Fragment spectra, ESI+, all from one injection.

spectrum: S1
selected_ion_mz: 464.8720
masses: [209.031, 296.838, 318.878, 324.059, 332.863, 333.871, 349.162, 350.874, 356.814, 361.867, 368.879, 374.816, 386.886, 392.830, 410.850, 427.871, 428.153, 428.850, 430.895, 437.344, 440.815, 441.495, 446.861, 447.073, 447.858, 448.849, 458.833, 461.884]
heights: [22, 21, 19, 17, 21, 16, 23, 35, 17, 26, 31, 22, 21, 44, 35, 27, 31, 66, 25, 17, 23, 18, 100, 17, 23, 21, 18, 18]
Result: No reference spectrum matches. No confident formula. Mass differences fit H2O to 446.861, 2 H2O to 428.850. Eluted at 1.0 min.

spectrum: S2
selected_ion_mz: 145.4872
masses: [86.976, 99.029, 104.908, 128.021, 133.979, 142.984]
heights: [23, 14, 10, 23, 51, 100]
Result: Reads as inorganic or metal-containing ion. (p = 0.80). Eluted at 1.0 min.

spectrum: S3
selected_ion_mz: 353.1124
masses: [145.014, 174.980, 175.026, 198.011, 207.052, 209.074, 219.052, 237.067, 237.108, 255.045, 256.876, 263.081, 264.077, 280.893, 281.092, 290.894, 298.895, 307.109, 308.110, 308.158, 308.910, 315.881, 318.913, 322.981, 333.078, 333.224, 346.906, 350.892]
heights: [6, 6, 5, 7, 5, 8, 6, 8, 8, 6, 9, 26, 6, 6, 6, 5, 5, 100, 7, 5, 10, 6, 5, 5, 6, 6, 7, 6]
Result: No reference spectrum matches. Ranked ion formulas (unconfirmed): C17H16F3N2O3+ (score 0.68, explains 66%). Top candidate: [M+H]+ of C17H15F3N2O3. Assuming C17H16F3N2O3+: assigned ions: 307.109 C16H14F3N2O+, 255.045 C16H6F3+. Mass differences fit CH2O2 to 307.109. Eluted at 1.0 min.

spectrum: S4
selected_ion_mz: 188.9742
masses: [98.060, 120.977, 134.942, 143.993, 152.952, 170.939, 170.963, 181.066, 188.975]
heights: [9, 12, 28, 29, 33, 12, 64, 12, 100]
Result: Reads as inorganic or metal-containing ion. (p = 0.80). Eluted at 1.0 min.

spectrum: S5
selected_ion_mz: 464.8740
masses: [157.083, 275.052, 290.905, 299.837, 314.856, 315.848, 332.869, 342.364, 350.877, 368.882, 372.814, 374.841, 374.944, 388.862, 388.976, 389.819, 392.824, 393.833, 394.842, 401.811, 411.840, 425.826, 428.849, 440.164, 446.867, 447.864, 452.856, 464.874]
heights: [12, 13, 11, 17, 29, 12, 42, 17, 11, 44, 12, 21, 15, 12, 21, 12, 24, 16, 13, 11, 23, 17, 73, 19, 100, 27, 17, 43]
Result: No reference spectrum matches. No confident formula. Mass differences fit H2O to 446.867, 2 H2O to 428.849. Eluted at 1.0 min.

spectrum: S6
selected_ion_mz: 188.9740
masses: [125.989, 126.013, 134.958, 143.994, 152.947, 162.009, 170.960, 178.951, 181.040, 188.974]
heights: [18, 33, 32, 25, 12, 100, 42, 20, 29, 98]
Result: Reads as inorganic or metal-containing ion. This scan alone may not settle the call. (p = 0.78). Eluted at 1.0 min.

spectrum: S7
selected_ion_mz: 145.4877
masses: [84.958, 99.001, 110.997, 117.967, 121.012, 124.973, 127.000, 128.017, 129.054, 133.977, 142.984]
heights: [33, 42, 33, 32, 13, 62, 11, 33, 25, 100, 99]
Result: Reads as inorganic or metal-containing ion. (p = 0.80). Eluted at 1.0 min.

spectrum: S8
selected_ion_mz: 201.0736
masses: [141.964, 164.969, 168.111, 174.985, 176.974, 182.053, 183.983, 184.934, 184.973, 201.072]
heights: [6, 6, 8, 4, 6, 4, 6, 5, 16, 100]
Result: Reads as inorganic or metal-containing ion. This scan alone may not settle the call. (p = 0.78). Eluted at 1.0 min.

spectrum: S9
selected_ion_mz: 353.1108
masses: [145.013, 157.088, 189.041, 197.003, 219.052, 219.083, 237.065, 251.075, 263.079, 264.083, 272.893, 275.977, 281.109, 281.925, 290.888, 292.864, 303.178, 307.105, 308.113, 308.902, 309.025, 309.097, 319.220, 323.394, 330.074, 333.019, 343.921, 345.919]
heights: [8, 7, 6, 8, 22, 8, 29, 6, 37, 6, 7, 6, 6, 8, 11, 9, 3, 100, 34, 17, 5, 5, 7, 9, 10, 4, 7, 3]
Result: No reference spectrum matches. Ranked ion formulas (unconfirmed): C14H17N4O7+ (score 0.20, explains 60%). Mass differences fit CH2O2 to 307.105. Eluted at 1.0 min.

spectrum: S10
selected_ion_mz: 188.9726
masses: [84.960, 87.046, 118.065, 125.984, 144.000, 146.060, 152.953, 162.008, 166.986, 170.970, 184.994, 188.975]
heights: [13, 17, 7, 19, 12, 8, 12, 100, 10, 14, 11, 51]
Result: Reads as inorganic or metal-containing ion. This scan alone may not settle the call. (p = 0.73). Eluted at 1.0 min.

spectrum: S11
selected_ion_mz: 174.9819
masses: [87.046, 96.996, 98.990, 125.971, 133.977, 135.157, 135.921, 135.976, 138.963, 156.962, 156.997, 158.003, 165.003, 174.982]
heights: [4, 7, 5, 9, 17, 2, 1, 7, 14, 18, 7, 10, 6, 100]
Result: Reads as inorganic or metal-containing ion. This scan alone may not settle the call. (p = 0.78). Eluted at 1.1 min.

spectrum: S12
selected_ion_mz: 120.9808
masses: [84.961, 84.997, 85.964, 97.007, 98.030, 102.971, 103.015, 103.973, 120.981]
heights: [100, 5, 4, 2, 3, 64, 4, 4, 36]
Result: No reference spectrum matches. No confident formula. Mass differences fit H2O to 102.971, 2 H2O to 84.961. Eluted at 1.1 min.

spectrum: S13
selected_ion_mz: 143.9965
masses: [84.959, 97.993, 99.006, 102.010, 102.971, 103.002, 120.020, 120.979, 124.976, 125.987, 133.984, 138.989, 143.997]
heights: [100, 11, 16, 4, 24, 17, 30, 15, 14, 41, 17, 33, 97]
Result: Reads as inorganic or metal-containing ion. (p = 0.80). Eluted at 1.1 min.

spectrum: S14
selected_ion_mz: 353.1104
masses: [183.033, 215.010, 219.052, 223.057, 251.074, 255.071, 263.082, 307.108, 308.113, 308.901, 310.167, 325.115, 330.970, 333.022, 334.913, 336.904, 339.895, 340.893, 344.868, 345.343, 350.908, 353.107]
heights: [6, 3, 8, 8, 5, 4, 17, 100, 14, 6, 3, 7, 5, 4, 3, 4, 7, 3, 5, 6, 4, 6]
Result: Tentative composition C19H17N2O5+. This scan alone may not settle the call. (p = 0.67). Eluted at 1.1 min.
Peaks:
263.082 C16H11N2O2+
307.108 C18H15N2O3+
325.115 C18H17N2O4+

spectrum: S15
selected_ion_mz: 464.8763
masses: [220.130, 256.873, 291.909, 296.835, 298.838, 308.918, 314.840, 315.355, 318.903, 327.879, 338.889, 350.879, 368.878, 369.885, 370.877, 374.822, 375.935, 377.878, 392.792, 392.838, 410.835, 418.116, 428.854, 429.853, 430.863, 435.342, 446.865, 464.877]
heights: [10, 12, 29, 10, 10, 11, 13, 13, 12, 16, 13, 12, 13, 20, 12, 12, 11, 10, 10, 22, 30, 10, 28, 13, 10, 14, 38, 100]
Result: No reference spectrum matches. No confident formula. Mass differences fit H2O to 446.865, 2 H2O to 428.854. Eluted at 1.1 min.

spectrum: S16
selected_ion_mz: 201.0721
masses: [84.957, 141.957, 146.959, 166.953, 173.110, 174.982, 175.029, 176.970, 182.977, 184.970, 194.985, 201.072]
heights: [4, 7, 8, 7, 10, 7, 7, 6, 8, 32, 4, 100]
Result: Reads as inorganic or metal-containing ion. This scan alone may not settle the call. (p = 0.76). Eluted at 1.1 min.

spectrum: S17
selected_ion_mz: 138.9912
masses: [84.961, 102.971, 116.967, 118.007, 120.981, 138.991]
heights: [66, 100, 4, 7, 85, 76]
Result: Reads as calcium adduct ion (CaCH7O5+). (p = 0.79). Eluted at 1.1 min.

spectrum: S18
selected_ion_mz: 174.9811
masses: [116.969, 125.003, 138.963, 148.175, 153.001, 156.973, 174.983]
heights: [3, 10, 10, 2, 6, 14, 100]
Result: Reads as inorganic or metal-containing ion. (p = 0.80). Eluted at 1.2 min.

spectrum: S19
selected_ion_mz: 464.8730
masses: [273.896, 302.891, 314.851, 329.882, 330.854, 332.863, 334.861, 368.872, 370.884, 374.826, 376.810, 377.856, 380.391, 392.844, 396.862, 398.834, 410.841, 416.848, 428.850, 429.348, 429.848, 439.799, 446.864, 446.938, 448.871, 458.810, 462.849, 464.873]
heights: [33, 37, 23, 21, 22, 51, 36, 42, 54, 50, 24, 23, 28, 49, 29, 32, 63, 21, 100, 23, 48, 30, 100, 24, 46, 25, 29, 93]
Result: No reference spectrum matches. No confident formula. Mass differences fit H2O to 446.864, 2 H2O to 428.850, 3 H2O to 410.841. Eluted at 1.2 min.

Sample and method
Sample origin: Homo sapiens
MS platform: maXis
Extract: ethanol-water 1:1
Clinical group: healthy
Method: C18 reverse phase, ESI positive, maXis
Material: facial skin swab
Dataset: Shiseido skin samples
Accession: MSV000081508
